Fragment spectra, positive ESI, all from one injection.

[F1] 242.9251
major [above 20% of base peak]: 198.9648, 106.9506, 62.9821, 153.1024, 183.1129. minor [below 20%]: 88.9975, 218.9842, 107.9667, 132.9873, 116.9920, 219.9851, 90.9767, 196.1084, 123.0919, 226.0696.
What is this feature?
Not annotated. Observed at 0.3 min.

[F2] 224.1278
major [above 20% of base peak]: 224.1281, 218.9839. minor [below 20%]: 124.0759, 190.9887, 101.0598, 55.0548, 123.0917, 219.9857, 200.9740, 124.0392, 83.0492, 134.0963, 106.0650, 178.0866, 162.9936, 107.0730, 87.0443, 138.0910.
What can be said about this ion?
Best ion formula, uncertain: C12H18NO3+. Observed at 0.3 min.

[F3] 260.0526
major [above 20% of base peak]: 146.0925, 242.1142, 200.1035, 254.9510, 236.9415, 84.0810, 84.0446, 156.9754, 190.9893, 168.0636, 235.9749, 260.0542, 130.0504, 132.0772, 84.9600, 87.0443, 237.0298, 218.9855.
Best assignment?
The ion is C11H11NNaO5+. Another ion of the same compound would help confirm this. Observed at 0.3 min.

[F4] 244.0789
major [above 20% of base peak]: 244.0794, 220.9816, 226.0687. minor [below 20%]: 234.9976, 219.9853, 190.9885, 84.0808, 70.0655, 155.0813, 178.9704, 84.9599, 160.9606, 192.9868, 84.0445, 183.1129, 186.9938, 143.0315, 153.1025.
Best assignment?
Best ion formula, uncertain: C8H15NNaO6+. Another ion of the same compound would help confirm this. Observed at 0.3 min.

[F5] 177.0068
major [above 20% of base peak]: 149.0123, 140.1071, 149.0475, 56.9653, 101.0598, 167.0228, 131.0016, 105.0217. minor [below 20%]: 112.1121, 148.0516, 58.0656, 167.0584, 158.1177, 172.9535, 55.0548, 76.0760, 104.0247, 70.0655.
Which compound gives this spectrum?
Likely calcium adduct ion: CaC4H9O5+. A better scan would help confirm this. Observed at 0.3 min.

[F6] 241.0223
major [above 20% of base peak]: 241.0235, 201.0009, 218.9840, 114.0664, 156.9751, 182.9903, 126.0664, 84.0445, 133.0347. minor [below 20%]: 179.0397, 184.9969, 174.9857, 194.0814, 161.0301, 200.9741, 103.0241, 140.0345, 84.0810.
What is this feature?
Low-mass fragments fit 84.0445 C4H6NO+. Often a marker: 84.0445 (glutamate or glutamine fragment); isomers are possible. Observed at 0.3 min.

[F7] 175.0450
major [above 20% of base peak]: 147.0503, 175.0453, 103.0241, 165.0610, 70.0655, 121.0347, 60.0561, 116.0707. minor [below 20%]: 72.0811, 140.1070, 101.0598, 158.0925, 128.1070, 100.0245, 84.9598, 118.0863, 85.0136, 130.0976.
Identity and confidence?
Precursor loses CO to 147.0503. Observed at 0.3 min.

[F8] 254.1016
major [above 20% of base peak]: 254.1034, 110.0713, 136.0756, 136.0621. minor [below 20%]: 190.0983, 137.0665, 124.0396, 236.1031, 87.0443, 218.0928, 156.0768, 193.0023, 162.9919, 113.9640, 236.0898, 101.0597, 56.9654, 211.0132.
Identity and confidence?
The ion is C12H16NO5+. A better scan would help confirm this. Observed at 0.3 min.

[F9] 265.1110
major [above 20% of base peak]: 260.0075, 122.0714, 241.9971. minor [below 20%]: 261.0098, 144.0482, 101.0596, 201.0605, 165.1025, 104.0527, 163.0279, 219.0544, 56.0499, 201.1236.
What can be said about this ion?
Best ion formula, uncertain: C12H17N4OS+. A better scan would help confirm this. Some main peaks are unassigned, so the spectrum may be mixed. Observed at 0.3 min.

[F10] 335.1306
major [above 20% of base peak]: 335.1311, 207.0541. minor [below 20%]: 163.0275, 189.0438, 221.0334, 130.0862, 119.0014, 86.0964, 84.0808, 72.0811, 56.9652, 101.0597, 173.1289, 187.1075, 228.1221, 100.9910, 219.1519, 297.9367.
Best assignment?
Low-mass fragments fit 130.0862 C6H12NO2+, 101.0597 C5H9O2+, 86.0964 C5H12N+, 84.0808 C5H10N+, 72.0811 C4H10N+. Observed at 0.4 min.

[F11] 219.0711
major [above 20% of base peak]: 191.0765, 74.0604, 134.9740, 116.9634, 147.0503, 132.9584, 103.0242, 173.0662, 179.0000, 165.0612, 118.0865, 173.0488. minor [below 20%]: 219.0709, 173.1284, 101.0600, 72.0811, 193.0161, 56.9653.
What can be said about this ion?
Precursor loses CO to 191.0765, CH2O2 to 173.0662. Observed at 0.4 min.

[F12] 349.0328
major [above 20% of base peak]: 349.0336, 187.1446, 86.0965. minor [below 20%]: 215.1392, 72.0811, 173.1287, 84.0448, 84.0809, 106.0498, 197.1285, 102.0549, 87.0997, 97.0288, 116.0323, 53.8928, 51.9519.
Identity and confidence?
Likely inorganic or metal-containing ion. A better scan would help confirm this. Observed at 0.4 min.

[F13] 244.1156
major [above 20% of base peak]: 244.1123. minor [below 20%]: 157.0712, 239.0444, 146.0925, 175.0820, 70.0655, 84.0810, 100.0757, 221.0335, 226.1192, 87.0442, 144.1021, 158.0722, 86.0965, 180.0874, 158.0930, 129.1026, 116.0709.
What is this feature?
Low-mass fragments fit 144.1021 C7H14NO2+, 116.0709 C5H10NO2+, 100.0757 C5H10NO+, 87.0442 C4H7O2+, 86.0965 C5H12N+, 84.0810 C5H10N+, 70.0655 C4H8N+. Often a marker: 84.0810 (lysine or pipecolate immonium), 70.0655 (proline immonium); isomers are possible. Observed at 0.4 min.

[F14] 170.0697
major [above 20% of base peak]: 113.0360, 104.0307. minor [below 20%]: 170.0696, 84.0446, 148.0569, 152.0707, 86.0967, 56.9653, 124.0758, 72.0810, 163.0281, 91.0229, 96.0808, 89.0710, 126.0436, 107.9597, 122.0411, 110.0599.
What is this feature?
Low-mass fragments fit 124.0758 C7H10NO+, 110.0599 C6H8NO+, 96.0808 C6H10N+, 89.0710 C3H9N2O+. Observed at 0.4 min.

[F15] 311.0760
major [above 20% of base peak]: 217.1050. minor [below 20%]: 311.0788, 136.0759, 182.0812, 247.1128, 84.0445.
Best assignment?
Low-mass fragments fit 136.0759 C8H10NO+, 84.0445 C4H6NO+. Often a marker: 136.0759 (tyrosine immonium); isomers are possible. Observed at 0.4 min.

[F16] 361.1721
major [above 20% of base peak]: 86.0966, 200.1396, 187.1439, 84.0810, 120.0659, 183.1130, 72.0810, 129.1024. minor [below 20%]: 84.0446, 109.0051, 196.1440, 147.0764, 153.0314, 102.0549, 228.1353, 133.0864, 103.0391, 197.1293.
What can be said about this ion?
Ion C14H25N4O7+, likely [M+H]+ of C14H24N4O7; structure open. Observed at 0.5 min.
Peak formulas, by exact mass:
- 228.1353 C10H18N3O3+
- 200.1396 C9H18N3O2+
- 197.1293 C10H17N2O2+
- 196.1440 C10H18N3O+
- 187.1439 C9H19N2O2+
- 183.1130 C9H15N2O2+
- 147.0764 C5H11N2O3+
- 129.1024 C6H13N2O+
- 120.0659 C4H10NO3+
- 103.0391 C4H7O3+
- 102.0549 C4H8NO2+
- 86.0966 C5H12N+
- 84.0810 C5H10N+
- 84.0446 C4H6NO+
- 72.0810 C4H10N+

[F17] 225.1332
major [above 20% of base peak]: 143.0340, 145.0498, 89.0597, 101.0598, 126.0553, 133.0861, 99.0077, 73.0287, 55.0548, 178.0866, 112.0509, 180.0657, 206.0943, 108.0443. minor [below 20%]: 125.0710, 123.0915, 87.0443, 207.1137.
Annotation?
Best ion formula, uncertain: C9H21O6+. This spectrum alone may not be enough to confirm it. Observed at 0.5 min.
Peak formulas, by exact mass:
- 145.0498 C6H9O4+
- 101.0598 C5H9O2+
- 99.0077 C4H3O3+
- 89.0597 C4H9O2+
- 87.0443 C4H7O2+
- 73.0287 C3H5O2+
- 55.0548 C4H7+
Chance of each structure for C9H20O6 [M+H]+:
- 3-[2-[2-(2-hydroxyethoxy)ethoxy]ethoxy]propane-1,2-diol, OCCOCCOCCOCC(O)CO (0.16)
- OCCOCCOCC(O)COCCO (0.06)
- 2-[2,3-bis(2-hydroxyethoxy)propoxy]ethanol, OCCOCC(COCCO)OCCO (0.03)
- something else (0.75)

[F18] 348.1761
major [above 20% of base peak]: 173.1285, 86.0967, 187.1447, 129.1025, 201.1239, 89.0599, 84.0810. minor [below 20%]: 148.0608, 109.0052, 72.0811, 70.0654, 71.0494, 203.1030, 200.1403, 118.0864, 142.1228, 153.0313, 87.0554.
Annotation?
Ion C14H26N3O7+, likely [M+H]+ of C14H25N3O7; structure open. Class: Polypeptides. Observed at 0.5 min.
Peak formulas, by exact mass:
- 203.1030 C8H15N2O4+
- 201.1239 C9H17N2O3+
- 200.1403 C9H18N3O2+
- 187.1447 C9H19N2O2+
- 173.1285 C8H17N2O2+
- 148.0608 C5H10NO4+
- 142.1228 C8H16NO+
- 129.1025 C6H13N2O+
- 118.0864 C5H12NO2+
- 89.0599 C4H9O2+
- 87.0554 C3H7N2O+
- 86.0967 C5H12N+
- 84.0810 C5H10N+
- 72.0811 C4H10N+
- 71.0494 C4H7O+
- 70.0654 C4H8N+
Chance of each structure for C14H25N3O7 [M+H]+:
- Leu-Ser-Glu, CC(C)CC(N)C(=O)NC(CO)C(=O)NC(CCC(=O)O)C(=O)O (0.17)
- something else (0.83)

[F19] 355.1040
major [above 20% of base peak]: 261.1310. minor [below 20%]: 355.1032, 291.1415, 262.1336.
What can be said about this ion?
Ion C11H24NaO9S+, likely [M+Na]+ of C11H24O9S; structure open. Observed at 0.5 min.
Peak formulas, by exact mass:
- 355.1032 C11H24NaO9S+ (precursor)
- 291.1415 C11H24NaO7+
- 261.1310 C10H22NaO6+
Chance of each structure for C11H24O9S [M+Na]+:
- O=S(O)OCOCCOCCOCCOCCOCCO (in silico) (0.14)
- something else (0.86)

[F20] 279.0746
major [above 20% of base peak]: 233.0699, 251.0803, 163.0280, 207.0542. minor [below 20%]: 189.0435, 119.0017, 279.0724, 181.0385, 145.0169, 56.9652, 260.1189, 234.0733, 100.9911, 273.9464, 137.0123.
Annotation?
Likely metal adduct ion. Observed at 0.5 min.

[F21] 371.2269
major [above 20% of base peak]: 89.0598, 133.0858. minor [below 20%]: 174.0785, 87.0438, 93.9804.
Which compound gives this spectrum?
Tentatively Octaethylene glycol, OCCOCCOCCOCCOCCOCCOCCOCCO (C16H34O9, [M+H]+). Class: Organooxygen compounds. Observed at 0.7 min.
Peak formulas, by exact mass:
- 89.0598 C4H9O2+
- 87.0438 C4H7O2+
Chance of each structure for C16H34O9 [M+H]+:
- Octaethylene glycol, OCCOCCOCCOCCOCCOCCOCCOCCO (0.63)
- something else (0.37)

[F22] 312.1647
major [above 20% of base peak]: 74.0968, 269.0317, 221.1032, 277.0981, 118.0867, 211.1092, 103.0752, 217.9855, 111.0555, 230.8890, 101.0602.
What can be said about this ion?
Low-mass fragments fit 118.0867 C5H12NO2+, 111.0555 C5H7N2O+, 103.0752 C5H11O2+, 101.0602 C5H9O2+, 74.0968 C4H12N+. Observed at 0.9 min.

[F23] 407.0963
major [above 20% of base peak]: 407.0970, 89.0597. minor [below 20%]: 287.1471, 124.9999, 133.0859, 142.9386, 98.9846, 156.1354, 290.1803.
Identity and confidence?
Low-mass fragments fit 89.0597 C4H9O2+. Often a marker: 89.0597 (polyethylene glycol unit); isomers are possible. Observed at 1.0 min.

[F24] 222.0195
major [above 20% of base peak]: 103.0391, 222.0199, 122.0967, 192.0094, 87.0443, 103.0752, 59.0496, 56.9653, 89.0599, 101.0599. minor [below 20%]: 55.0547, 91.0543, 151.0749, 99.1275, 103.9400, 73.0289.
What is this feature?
Precursor loses CH2O to 192.0094. Low-mass fragments fit 103.0391 C4H7O3+, 87.0443 C4H7O2+, 59.0496 C3H7O+. Observed at 1.0 min.

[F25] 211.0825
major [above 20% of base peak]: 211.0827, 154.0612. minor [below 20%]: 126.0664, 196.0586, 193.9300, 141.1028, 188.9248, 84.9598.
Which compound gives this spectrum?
[M+H]+ of C8H10N4O3, probably 1,3,7-trimethyluric acid, Cn1c(=O)c2c(nc(O)n2C)n(C)c1=O. Class: Imidazopyrimidines. Observed at 1.1 min.
Peak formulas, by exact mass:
- 211.0827 C8H11N4O3+ (precursor)
- 196.0586 C7H8N4O3+•
- 154.0612 C6H8N3O2+
- 126.0664 C5H8N3O+
Chance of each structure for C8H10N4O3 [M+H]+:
- 1,3,7-trimethyluric acid, Cn1c(=O)c2c(nc(O)n2C)n(C)c1=O (0.81)
- 1,7,9-trimethyl-3H-purine-2,6,8-trione, Cn1c(=O)[nH]c2c(c1=O)n(C)c(=O)n2C (0.04)
- something else (0.15)

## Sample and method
Source: Homo sapiens
Acquired on: Q Exactive
Preparation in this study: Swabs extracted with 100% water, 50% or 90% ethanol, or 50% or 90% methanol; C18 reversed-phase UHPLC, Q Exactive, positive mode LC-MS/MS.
Extract: 90% ethanol
Swab type: S1
Method: C18 RP-UHPLC Q Exactive positive
Material: feces
Title: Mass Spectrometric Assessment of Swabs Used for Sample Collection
Tags: Swab, metabolomics, GNPS, feces
